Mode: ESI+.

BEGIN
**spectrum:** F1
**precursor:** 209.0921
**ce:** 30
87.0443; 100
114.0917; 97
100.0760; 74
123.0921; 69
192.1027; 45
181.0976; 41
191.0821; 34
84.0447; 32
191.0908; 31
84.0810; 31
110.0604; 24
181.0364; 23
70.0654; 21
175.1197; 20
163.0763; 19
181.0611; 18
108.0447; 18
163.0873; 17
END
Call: Precursor loses H2O to 191.0821, CO to 181.0976, C2H4 to 181.0611, C3H2O3 to 123.0921. Ion C10H13N2O3+, likely [M+H]+ of C10H12N2O3; structure open. A better scan would help confirm this.

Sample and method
Mass spectrometer: Thermo Orbitrap Exploris 480
Clinical group: healthy control
Extract: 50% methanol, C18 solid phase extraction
Material: feces
Sample: chromatography: Reversed phase; CORTECS UPLC T3 (50 x 2.1mm, 1.6um); sample source: Fecal sample; condition: Control
Data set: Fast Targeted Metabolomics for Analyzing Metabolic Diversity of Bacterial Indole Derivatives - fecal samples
